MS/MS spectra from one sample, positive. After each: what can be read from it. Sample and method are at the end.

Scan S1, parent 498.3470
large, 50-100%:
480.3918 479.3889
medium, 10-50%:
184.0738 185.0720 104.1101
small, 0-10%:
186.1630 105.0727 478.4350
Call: Ion formula probably C24H51NO7P+. The selected precursor is its M+2 isotope peak. tR 7.7 min.

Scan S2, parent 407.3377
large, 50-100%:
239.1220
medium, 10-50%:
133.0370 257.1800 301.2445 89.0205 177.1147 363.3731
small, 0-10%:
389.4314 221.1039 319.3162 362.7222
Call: The ion is C22H47O6+. A better scan would help confirm this. Much of the strong signal is not assigned to this ion. tR 7.8 min.

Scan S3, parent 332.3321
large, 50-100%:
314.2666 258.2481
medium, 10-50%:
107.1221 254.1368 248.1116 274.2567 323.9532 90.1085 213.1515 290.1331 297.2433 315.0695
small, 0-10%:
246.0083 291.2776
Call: Ion formula probably C23H42N+. A better scan would help confirm this. Much of the strong signal is not assigned to this ion. tR 7.8 min.

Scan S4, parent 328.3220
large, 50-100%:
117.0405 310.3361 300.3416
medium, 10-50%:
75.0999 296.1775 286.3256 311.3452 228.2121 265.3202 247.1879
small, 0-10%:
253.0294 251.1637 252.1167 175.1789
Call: Ion formula probably C20H42NO2+. Much of the strong signal is not assigned to this ion. tR 7.8 min.

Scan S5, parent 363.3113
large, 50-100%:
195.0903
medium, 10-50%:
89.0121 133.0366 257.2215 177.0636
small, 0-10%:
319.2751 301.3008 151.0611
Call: The ion is C20H43O5+. A better scan would help confirm this. Much of the strong signal is not assigned to this ion. tR 7.8 min.

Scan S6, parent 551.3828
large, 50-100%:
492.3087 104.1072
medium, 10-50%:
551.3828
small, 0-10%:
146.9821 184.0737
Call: Ion formula probably C32H52N2NaO4+. This ion alone may not settle the call. tR 7.9 min.

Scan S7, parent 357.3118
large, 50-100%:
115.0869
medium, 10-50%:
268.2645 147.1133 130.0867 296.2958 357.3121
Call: Main product ions: 268.2645 C17H34NO+, 147.1133 C6H15N2O2+, 115.0869 C5H11N2O+. Ion C20H41N2O3+, likely [M+H]+ of C20H40N2O3; structure open. Likely class: Carboxylic acids and derivatives. tR 8.0 min.
Structure candidates for C20H40N2O3 [M+H]+, most likely first: N6-myristoyl lysine, CCCCCCCCCCCCCC(=O)NCCCCC(N)C(=O)O: 0.24 | 2,5-diaminopentanoic acid pentadecanoic acid, CCCCCCCCCCCCCCC(=O)NC(CCCN)C(=O)O: 0.13 | Lys-C14:0, CCCCCCCCCCCCCC(=O)NC(CCCCN)C(=O)O: 0.13 | not listed: 0.50

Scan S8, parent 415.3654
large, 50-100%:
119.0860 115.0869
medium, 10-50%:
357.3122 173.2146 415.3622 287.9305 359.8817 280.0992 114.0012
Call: Small ions: 119.0860 C9H11+, 115.0869 C5H11N2O+. tR 8.0 min.

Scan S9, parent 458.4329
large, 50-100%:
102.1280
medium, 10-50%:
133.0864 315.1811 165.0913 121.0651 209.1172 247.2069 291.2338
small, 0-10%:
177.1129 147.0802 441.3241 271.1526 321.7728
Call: Small ions: 133.0864 C6H13O3+, 121.0651 C8H9O+, 102.1280 C6H16N+. Commonly read as 133.0864 (polyethylene glycol unit), though other structures fit. tR 8.0 min.

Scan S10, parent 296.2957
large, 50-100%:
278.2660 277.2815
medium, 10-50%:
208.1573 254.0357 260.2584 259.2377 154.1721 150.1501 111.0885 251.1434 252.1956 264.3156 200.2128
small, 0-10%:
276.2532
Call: Ion formula probably C19H38NO+. A better scan would help confirm this. Much of the strong signal is not assigned to this ion. tR 8.1 min.

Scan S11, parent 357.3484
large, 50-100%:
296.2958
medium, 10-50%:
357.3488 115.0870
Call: Fragment formulas: 296.2958 C19H38NO+, 115.0870 C5H11N2O+. Ion C21H45N2O2+, likely [M+H]+ of C21H44N2O2; structure open. tR 8.1 min.
Structure candidates for C21H44N2O2 [M+H]+, most likely first: 3-(hexadecanoylamino)-N,N-dimethylpropan-1-amine oxide, CCCCCCCCCCCCCCCC(=O)NCCC[N+](C)(C)[O-]: 0.15 | N-[3-(2-hydroxyethylamino)propyl]hexadecanamide, CCCCCCCCCCCCCCCC(=O)NCCCNCCO: 0.07 | not listed: 0.78

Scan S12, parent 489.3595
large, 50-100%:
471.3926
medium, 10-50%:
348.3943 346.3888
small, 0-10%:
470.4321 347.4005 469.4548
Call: Ion formula probably C30H49O5+. A better scan would help confirm this. Much of the strong signal is not assigned to this ion. tR 8.1 min.

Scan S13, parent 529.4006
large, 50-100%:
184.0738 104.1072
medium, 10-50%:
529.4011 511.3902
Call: Candidate ion formulas, none certain: C25H58N2O7P+, score 0.12. Neutral losses: H2O to 511.3902. Small ions: 104.1072 C5H14NO+. Commonly read as 104.1072 (choline), though other structures fit. tR 8.2 min.

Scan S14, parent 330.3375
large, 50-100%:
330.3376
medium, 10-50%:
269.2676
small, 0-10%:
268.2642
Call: The ion is C20H44NO2+. A better scan would help confirm this. tR 8.2 min.

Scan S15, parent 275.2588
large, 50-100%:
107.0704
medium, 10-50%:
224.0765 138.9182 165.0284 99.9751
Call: Ion formula probably C16H35O3+. A better scan would help confirm this. tR 8.2 min.

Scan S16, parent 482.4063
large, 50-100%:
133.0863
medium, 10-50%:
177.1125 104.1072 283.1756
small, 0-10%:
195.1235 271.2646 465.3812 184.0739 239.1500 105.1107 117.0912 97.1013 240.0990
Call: Ion formula probably C25H56NO7+. A better scan would help confirm this. tR 8.3 min.

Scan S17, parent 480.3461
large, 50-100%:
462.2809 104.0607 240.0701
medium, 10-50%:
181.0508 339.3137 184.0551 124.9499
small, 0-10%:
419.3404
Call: Ion formula probably C24H51NO6P+. A better scan would help confirm this. tR 8.3 min.

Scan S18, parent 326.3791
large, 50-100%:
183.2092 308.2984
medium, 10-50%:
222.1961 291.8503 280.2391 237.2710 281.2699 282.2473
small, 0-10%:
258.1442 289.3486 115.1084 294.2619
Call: Ion formula probably C22H48N+. A better scan would help confirm this. Much of the strong signal is not assigned to this ion. tR 8.3 min.

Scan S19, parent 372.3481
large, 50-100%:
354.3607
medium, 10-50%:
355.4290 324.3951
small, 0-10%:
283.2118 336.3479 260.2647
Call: Ion formula probably C22H46NO3+. Much of the strong signal is not assigned to this ion. tR 8.3 min.

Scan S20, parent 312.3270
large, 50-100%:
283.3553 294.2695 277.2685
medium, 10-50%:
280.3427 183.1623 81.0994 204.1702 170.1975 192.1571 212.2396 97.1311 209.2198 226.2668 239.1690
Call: Ion formula probably C20H42NO+. A better scan would help confirm this. Much of the strong signal is not assigned to this ion. tR 8.4 min.

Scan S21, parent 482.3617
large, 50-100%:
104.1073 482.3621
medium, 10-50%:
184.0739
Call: Main product ions: 184.0739 C5H15NO4P+, 104.1073 C5H14NO+. Probably LPC O-16:0, C24H52NO6P, as [M+H]+. tR 8.4 min.

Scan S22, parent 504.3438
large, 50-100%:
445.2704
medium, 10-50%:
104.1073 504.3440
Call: Fragments: 445.2704 C21H43NaO6P+, 104.1073 C5H14NO+. Tentatively the lipid LPC O-16:0 (C24H52NO6P, [M+Na]+). tR 8.4 min.

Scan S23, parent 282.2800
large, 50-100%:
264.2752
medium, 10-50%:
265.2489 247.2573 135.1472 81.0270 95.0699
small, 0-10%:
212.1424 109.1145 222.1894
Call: Ion formula probably C18H36NO+. Much of the strong signal is not assigned to this ion. tR 8.5 min.

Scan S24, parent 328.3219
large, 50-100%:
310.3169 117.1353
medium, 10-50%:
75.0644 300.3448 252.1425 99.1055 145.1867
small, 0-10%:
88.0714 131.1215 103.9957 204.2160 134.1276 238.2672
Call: Ion formula probably C20H42NO2+. Much of the strong signal is not assigned to this ion. tR 8.5 min.

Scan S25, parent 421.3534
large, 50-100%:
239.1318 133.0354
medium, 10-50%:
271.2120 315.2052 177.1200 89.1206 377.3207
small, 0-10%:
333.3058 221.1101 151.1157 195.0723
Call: The ion is C23H49O6+. A better scan would help confirm this. Much of the strong signal is not assigned to this ion. tR 8.5 min.

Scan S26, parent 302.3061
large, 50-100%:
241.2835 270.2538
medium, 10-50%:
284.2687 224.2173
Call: The ion is C18H40NO2+. A better scan would help confirm this. tR 8.5 min.

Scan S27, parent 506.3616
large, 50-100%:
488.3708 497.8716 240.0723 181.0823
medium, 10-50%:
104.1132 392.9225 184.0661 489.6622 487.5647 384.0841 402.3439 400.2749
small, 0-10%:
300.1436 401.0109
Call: The ion is C26H53NO6P+. A better scan would help confirm this. Much of the strong signal is not assigned to this ion. tR 8.6 min.

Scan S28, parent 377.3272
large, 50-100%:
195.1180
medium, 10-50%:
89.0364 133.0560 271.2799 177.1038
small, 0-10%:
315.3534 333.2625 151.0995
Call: The ion is C21H45O5+. A better scan would help confirm this. Much of the strong signal is not assigned to this ion. tR 8.6 min.

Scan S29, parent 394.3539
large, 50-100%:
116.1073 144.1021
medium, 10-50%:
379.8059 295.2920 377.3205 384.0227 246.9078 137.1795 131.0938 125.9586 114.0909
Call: Ion formula probably C21H48NO5+. A better scan would help confirm this. tR 8.6 min.

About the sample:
Species: Homo sapiens
Instrument: LTQ Orbitrap Velos
Preparation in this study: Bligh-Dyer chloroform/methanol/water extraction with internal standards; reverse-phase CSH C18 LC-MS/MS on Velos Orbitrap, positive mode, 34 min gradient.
Treatment: viral protein M plasmid
Strain: HEK293T
Time: 48 h
Material: cells
Project: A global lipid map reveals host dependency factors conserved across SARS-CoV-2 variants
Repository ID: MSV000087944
